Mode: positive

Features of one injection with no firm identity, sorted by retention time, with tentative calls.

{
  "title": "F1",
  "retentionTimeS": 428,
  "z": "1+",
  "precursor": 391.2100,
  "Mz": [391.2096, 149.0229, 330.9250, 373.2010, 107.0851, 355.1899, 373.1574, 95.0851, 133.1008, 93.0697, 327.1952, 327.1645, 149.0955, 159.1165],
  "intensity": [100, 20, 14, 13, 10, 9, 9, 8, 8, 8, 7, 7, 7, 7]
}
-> Likely formula C22H30O6 ([M+H]+, ion C22H31O6+). Estimated probability 0.85.
Candidates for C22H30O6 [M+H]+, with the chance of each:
Neoquassin, COC1=CC(C)C2CC3OC(O)CC4C(C)=C(OC)C(=O)C(C2(C)C1=O)C34C: 0.37
CCOC1OC(=O)C23CCC(C)C(C)(CCC4=CC(=O)OC4)C2CCC2OC213: 0.13
Picrasin D, COC1=CC(C)C2CC3OC(=O)CC4C(C)C5OCOC5C(C2(C)C1=O)C34C: 0.09
CC1C(=O)C2(C)CCC34CCCCCC3C(O)C3(O4)OC4(CCC(=O)O4)C1C23: 0.03
something else: 0.38
Fragment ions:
93.0697 = C7H9+
95.0851 = C7H11+
107.0851 = C8H11+
149.0229 = C8H5O3+
149.0955 = C10H13O+
159.1165 = C12H15+
327.1952 = C21H27O3+ (CH2O2 + H2O lost)
355.1899 = C22H27O4+ (2 H2O lost)
373.2010 = C22H29O5+ (H2O lost)
391.2096 = precursor

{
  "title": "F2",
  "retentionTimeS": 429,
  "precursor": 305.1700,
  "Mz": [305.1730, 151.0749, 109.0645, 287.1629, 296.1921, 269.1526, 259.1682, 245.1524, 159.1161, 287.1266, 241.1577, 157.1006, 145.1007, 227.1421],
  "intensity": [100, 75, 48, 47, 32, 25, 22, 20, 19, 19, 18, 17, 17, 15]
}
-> Likely calcium adduct ion: CaC13H31NO2S+. Estimated probability 0.53.

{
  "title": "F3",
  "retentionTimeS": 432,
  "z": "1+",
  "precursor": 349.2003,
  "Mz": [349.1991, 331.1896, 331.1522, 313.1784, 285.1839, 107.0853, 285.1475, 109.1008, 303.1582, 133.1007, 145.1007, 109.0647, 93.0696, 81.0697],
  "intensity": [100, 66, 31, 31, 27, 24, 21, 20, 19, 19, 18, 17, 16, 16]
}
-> Likely formula C20H28O5 ([M+H]+, ion C20H29O5+). Estimated probability 0.88.
Fragment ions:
81.0697 = C6H9+
93.0696 = C7H9+
107.0853 = C8H11+
109.0647 = C7H9O+
109.1008 = C8H13+
285.1475 = C18H21O3+ (C2H8O2 lost)
285.1839 = C19H25O2+ (CH2O2 + H2O lost)
303.1582 = C18H23O4+ (C2H6O lost)
313.1784 = C20H25O3+ (2 H2O lost)
331.1896 = C20H27O4+ (H2O lost)
349.1991 = precursor

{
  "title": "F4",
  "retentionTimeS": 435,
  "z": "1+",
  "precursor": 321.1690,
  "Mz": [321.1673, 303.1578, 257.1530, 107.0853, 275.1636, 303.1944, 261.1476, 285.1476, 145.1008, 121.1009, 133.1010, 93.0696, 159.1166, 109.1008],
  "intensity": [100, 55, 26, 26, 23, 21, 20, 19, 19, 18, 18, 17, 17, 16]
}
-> Likely formula C18H24O5 ([M+H]+, ion C18H25O5+). Estimated probability 0.90.
Fragment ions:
93.0696 = C7H9+
107.0853 = C8H11+
109.1008 = C8H13+
159.1166 = C12H15+ (C6H10O5 lost)
257.1530 = C17H21O2+ (CH2O2 + H2O lost)
261.1476 = C16H21O3+ (C2H4O2 lost)
275.1636 = C17H23O3+ (CH2O2 lost)
285.1476 = C18H21O3+ (2 H2O lost)
303.1578 = C18H23O4+ (H2O lost)
321.1673 = precursor

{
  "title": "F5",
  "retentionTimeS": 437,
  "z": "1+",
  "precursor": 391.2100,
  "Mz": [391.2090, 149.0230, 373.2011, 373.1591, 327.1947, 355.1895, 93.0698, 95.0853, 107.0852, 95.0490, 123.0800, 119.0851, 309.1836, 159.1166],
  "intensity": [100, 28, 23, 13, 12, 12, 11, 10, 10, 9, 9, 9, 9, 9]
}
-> Likely formula C22H30O6 ([M+H]+, ion C22H31O6+). Estimated probability 0.71.
Fragment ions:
93.0698 = C7H9+
95.0490 = C6H7O+
95.0853 = C7H11+
107.0852 = C8H11+
119.0851 = C9H11+
123.0800 = C8H11O+
149.0230 = C8H5O3+
159.1166 = C12H15+
309.1836 = C21H25O2+ (CH6O4 lost)
327.1947 = C21H27O3+ (CH2O2 + H2O lost)
355.1895 = C22H27O4+ (2 H2O lost)
373.2011 = C22H29O5+ (H2O lost)
391.2090 = precursor

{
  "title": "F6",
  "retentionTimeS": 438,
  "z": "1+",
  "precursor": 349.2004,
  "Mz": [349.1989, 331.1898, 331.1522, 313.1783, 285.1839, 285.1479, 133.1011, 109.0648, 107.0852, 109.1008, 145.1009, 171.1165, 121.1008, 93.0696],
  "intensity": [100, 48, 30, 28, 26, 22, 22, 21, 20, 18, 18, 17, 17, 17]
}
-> Likely formula C20H28O5 ([M+H]+, ion C20H29O5+). Estimated probability 0.88.
Fragment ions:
93.0696 = C7H9+
107.0852 = C8H11+
109.0648 = C7H9O+
109.1008 = C8H13+
171.1165 = C13H15+ (C7H14O5 lost)
285.1479 = C18H21O3+ (C2H8O2 lost)
285.1839 = C19H25O2+ (CH2O2 + H2O lost)
313.1783 = C20H25O3+ (2 H2O lost)
331.1898 = C20H27O4+ (H2O lost)
349.1989 = precursor

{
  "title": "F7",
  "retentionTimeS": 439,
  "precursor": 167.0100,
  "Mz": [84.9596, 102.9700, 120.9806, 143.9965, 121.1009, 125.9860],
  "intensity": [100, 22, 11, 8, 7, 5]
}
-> Likely calcium adduct ion: CaC3H8N2O2Na+. Estimated probability 0.86.

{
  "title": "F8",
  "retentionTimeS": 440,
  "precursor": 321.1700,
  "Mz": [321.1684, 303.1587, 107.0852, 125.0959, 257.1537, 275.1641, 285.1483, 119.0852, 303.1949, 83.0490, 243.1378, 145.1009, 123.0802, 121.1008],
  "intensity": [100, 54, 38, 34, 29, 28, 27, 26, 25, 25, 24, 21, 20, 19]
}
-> Likely formula C18H24O5 ([M+H]+, ion C18H25O5+). Estimated probability 0.89.
Fragment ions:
83.0490 = C5H7O+
107.0852 = C8H11+
119.0852 = C9H11+
123.0802 = C8H11O+ (C10H14O4 lost)
125.0959 = C8H13O+ (C10H12O4 lost)
243.1378 = C16H19O2+ (C2H6O3 lost)
257.1537 = C17H21O2+ (CH2O2 + H2O lost)
275.1641 = C17H23O3+ (CH2O2 lost)
285.1483 = C18H21O3+ (2 H2O lost)
303.1587 = C18H23O4+ (H2O lost)
321.1684 = precursor

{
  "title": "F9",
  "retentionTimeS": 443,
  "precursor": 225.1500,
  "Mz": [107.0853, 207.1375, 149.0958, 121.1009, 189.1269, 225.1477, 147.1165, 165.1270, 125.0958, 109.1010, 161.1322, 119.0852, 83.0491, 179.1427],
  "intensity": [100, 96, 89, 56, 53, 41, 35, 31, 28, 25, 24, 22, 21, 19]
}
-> Fragments with one fitting formula: 165.1270 C11H17O+, 161.1322 C12H17+, 149.0958 C10H13O+, 147.1165 C11H15+, 125.0958 C8H13O+, 119.0852 C9H11+, 109.1010 C8H13+, 107.0853 C8H11+, 83.0491 C5H7O+. Formula: undetermined. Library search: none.

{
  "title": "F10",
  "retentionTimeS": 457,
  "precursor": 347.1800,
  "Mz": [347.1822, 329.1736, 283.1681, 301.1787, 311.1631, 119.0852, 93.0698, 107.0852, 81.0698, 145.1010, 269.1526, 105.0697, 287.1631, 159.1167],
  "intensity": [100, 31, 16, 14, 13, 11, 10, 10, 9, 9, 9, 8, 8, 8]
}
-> Fragments with one fitting formula: 159.1167 C12H15+, 119.0852 C9H11+, 107.0852 C8H11+, 105.0697 C8H9+, 93.0698 C7H9+, 81.0698 C6H9+. Formula: undetermined. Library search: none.

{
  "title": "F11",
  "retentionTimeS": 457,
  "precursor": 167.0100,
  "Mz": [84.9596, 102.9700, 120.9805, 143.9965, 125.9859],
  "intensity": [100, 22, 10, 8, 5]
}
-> Likely calcium adduct ion: CaC3H8N2O2Na+. Estimated probability 0.86.

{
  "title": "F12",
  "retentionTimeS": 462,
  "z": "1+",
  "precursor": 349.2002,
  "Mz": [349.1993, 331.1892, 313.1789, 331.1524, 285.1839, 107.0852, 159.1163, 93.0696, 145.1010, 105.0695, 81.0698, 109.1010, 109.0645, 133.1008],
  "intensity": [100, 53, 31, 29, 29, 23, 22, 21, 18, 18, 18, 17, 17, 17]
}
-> Likely formula C20H28O5 ([M+H]+, ion C20H29O5+). Estimated probability 0.88.
Fragment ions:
81.0698 = C6H9+
93.0696 = C7H9+
105.0695 = C8H9+
107.0852 = C8H11+
109.0645 = C7H9O+
109.1010 = C8H13+
159.1163 = C12H15+ (C8H14O5 lost)
285.1839 = C19H25O2+ (CH2O2 + H2O lost)
313.1789 = C20H25O3+ (2 H2O lost)
331.1892 = C20H27O4+ (H2O lost)
349.1993 = precursor

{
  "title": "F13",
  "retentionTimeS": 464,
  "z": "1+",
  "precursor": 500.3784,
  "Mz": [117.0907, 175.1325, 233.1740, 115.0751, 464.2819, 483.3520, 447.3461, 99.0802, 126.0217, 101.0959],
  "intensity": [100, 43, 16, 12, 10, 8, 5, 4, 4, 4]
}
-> Likely PPG (8), CC(O)COC(C)COC(C)COC(C)COC(C)COC(C)COC(C)COC(C)CO or a close isomer (C24H50O9, [M+NH4]+). Estimated probability 0.82.
Candidates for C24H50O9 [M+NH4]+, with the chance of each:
PPG (8), CC(O)COC(C)COC(C)COC(C)COC(C)COC(C)COC(C)COC(C)CO: 0.21
something else: 0.79
Fragment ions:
99.0802 = C6H11O+
101.0959 = C6H13O+
115.0751 = C6H11O2+
117.0907 = C6H13O2+
175.1325 = C9H19O3+
233.1740 = C12H25O4+
483.3520 = C24H51O9+ (NH3 lost)

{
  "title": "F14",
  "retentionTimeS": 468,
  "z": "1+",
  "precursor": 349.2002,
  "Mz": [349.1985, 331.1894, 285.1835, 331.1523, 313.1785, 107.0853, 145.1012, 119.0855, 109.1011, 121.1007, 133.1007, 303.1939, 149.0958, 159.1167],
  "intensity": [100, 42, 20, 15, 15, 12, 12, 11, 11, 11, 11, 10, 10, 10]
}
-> Likely formula C20H28O5 ([M+H]+, ion C20H29O5+). Estimated probability 0.89.
Fragment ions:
107.0853 = C8H11+
109.1011 = C8H13+
119.0855 = C9H11+
149.0958 = C10H13O+
159.1167 = C12H15+ (C8H14O5 lost)
285.1835 = C19H25O2+ (CH2O2 + H2O lost)
303.1939 = C19H27O3+ (CH2O2 lost)
313.1785 = C20H25O3+ (2 H2O lost)
331.1894 = C20H27O4+ (H2O lost)
349.1985 = precursor

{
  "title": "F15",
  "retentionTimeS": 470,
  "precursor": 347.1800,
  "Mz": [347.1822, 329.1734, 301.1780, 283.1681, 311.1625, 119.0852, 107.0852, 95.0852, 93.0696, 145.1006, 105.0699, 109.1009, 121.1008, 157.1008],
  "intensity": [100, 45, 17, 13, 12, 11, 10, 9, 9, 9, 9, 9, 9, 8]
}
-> Fragments with one fitting formula: 157.1008 C12H13+, 119.0852 C9H11+, 109.1009 C8H13+, 107.0852 C8H11+, 105.0699 C8H9+, 95.0852 C7H11+, 93.0696 C7H9+. Formula: undetermined. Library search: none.

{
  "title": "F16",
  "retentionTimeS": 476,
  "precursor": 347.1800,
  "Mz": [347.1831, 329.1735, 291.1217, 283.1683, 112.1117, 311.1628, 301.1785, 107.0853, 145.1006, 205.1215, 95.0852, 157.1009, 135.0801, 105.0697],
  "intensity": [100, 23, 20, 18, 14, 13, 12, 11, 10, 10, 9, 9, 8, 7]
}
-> Fragments with one fitting formula: 157.1009 C12H13+, 135.0801 C9H11O+, 112.1117 C7H14N+, 107.0853 C8H11+, 105.0697 C8H9+, 95.0852 C7H11+. Formula: undetermined. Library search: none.

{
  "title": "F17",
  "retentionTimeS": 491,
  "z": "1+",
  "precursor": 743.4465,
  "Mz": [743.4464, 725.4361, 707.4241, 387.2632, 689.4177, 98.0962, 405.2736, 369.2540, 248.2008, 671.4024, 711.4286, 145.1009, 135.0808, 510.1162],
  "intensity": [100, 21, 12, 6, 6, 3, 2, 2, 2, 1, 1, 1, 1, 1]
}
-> Precursor loses H2O to 725.4361, 2 H2O to 707.4241. Fragments with one fitting formula: 98.0962 C6H12N+. Formula: undetermined. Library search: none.

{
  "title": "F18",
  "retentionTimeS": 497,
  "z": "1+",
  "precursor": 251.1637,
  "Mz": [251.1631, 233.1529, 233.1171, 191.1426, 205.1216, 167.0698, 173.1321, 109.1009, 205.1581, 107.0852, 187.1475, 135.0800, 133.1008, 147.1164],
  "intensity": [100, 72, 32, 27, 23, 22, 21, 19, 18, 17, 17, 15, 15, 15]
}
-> Likely formula C15H22O3 ([M+H]+, ion C15H23O3+). Estimated probability 0.88.
Fragment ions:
107.0852 = C8H11+ (C7H12O3 lost)
109.1009 = C8H13+ (C7H10O3 lost)
135.0800 = C9H11O+ (C6H12O2 lost)
147.1164 = C11H15+ (C4H8O3 lost)
167.0698 = C9H11O3+ (C6H12 lost)
173.1321 = C13H17+ (C2H6O3 lost)
187.1475 = C14H19+ (CH2O2 + H2O lost)
191.1426 = C13H19O+ (C2H4O2 lost)
205.1216 = C13H17O2+ (C2H6O lost)
205.1581 = C14H21O+ (CH2O2 lost)
233.1529 = C15H21O2+ (H2O lost)
251.1631 = precursor

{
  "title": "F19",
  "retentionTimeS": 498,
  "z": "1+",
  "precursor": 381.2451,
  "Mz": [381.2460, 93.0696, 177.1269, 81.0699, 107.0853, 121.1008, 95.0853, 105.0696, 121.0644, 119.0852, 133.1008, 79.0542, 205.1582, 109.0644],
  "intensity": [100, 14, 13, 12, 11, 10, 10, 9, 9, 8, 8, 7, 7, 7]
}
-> Formula candidates: C22H37O3S+ (100% of fragment height). Under C22H37O3S+: fragment formulas: 205.1582 C14H21O+, 177.1269 C12H17O+, 121.0644 C8H9O+, 119.0852 C9H11+, 109.0644 C7H9O+, 107.0853 C8H11+, 105.0696 C8H9+, 95.0853 C7H11+, 93.0696 C7H9+, 81.0699 C6H9+, 79.0542 C6H7+. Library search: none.

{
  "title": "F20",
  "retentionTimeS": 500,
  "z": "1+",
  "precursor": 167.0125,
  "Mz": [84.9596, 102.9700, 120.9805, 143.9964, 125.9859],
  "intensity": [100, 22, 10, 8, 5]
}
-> Reads as inorganic or metal-containing ion. Estimated probability 0.80.

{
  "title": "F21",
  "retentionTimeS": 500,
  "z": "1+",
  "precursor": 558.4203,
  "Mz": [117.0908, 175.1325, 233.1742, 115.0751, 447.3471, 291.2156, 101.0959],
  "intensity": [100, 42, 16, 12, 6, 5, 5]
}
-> Tentatively PPG (9), CC(O)COC(C)COC(C)COC(C)COC(C)COC(C)COC(C)COC(C)COC(C)CO (C27H56O10, [M+NH4]+). Likely class: Organooxygen compounds. Estimated probability 0.67.
Candidates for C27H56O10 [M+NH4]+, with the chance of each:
PPG (9), CC(O)COC(C)COC(C)COC(C)COC(C)COC(C)COC(C)COC(C)COC(C)CO: 0.67
something else: 0.33
Fragment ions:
101.0959 = C6H13O+
115.0751 = C6H11O2+
117.0908 = C6H13O2+
175.1325 = C9H19O3+
233.1742 = C12H25O4+
291.2156 = C15H31O5+

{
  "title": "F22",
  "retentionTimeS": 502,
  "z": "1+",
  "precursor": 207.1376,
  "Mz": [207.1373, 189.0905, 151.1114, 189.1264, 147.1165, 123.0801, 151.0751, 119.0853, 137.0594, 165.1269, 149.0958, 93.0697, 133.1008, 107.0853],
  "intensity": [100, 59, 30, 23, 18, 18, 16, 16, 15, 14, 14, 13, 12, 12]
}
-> Composition C13H19O2+; not identified further. Estimated probability 1.00.
Fragment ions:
93.0697 = C7H9+ (C6H10O2 lost)
107.0853 = C8H11+ (C5H8O2 lost)
119.0853 = C9H11+ (C4H8O2 lost)
123.0801 = C8H11O+ (C5H8O lost)
137.0594 = C8H9O2+ (C5H10 lost)
147.1165 = C11H15+ (C2H4O2 lost)
149.0958 = C10H13O+ (C3H6O lost)
151.0751 = C9H11O2+ (C4H8 lost)
151.1114 = C10H15O+ (C3H4O lost)
165.1269 = C11H17O+ (C2H2O lost)
189.1264 = C13H17O+ (H2O lost)
207.1373 = precursor

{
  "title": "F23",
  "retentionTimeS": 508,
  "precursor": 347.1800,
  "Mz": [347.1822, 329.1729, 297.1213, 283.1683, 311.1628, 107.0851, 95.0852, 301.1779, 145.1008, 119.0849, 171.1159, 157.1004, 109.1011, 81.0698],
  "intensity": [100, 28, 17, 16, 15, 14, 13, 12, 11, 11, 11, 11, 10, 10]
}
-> Fragments with one fitting formula: 171.1159 C13H15+, 157.1004 C12H13+, 119.0849 C9H11+, 109.1011 C8H13+, 107.0851 C8H11+, 95.0852 C7H11+, 81.0698 C6H9+. Formula: undetermined. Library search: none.

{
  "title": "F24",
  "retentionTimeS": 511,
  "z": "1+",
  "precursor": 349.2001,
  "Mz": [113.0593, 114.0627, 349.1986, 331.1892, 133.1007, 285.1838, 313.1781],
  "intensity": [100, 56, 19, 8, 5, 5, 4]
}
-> Likely formula C20H28O5 ([M+H]+, ion C20H29O5+). Estimated probability 0.85.
Fragment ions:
113.0593 = C6H9O2+
285.1838 = C19H25O2+ (CH2O2 + H2O lost)
313.1781 = C20H25O3+ (2 H2O lost)
331.1892 = C20H27O4+ (H2O lost)
349.1986 = precursor

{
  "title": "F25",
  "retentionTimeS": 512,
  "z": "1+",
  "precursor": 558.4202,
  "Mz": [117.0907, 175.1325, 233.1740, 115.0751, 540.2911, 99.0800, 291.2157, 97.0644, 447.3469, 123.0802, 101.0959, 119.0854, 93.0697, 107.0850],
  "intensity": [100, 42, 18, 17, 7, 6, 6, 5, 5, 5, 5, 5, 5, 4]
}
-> Tentatively PPG (9), CC(O)COC(C)COC(C)COC(C)COC(C)COC(C)COC(C)COC(C)COC(C)CO (C27H56O10, [M+NH4]+). Likely class: Organooxygen compounds. Estimated probability 0.65.
Candidates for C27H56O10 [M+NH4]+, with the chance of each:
PPG (9), CC(O)COC(C)COC(C)COC(C)COC(C)COC(C)COC(C)COC(C)COC(C)CO: 0.65
something else: 0.35
Fragment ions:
93.0697 = C7H9+
97.0644 = C6H9O+
99.0800 = C6H11O+
101.0959 = C6H13O+
107.0850 = C8H11+
115.0751 = C6H11O2+
117.0907 = C6H13O2+
119.0854 = C9H11+
123.0802 = C8H11O+
175.1325 = C9H19O3+
233.1740 = C12H25O4+
291.2157 = C15H31O5+

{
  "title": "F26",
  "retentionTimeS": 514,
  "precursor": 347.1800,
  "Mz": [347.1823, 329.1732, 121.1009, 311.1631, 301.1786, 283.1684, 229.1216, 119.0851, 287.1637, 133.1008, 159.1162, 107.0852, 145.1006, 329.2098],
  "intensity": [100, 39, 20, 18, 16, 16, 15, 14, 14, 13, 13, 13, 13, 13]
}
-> Fragments with one fitting formula: 159.1162 C12H15+, 119.0851 C9H11+, 107.0852 C8H11+. Formula: undetermined. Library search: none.

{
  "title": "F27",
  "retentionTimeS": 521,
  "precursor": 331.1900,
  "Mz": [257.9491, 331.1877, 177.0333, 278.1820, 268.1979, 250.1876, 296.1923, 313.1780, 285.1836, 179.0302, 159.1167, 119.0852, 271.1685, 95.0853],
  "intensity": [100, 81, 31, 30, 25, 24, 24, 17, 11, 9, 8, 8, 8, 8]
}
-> Composition C20H27O4+; not identified further. Much of the strong signal is not assigned to this ion.

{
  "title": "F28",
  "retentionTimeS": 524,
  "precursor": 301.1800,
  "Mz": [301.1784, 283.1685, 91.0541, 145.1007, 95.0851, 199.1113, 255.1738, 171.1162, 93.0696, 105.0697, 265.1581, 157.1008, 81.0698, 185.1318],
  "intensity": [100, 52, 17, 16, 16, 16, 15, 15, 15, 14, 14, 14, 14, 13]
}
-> Composition C19H25O3+; not identified further. A better scan would help confirm this. Estimated probability 0.96.
Fragment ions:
81.0698 = C6H9+
91.0541 = C7H7+
93.0696 = C7H9+
95.0851 = C7H11+
105.0697 = C8H9+ (C11H16O3 lost)
157.1008 = C12H13+ (C7H12O3 lost)
171.1162 = C13H15+ (C6H10O3 lost)
185.1318 = C14H17+ (C5H8O3 lost)
199.1113 = C14H15O+ (C5H10O2 lost)
255.1738 = C18H23O+ (CH2O2 lost)
265.1581 = C19H21O+ (2 H2O lost)
283.1685 = C19H23O2+ (H2O lost)
301.1784 = precursor

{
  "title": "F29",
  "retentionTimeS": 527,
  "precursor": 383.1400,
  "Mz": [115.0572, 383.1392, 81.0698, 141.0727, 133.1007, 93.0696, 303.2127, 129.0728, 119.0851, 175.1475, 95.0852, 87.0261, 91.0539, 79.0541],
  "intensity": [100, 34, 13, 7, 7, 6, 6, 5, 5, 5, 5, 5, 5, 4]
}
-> Fragments with one fitting formula: 119.0851 C9H11+, 93.0696 C7H9+, 81.0698 C6H9+. Formula: undetermined. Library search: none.
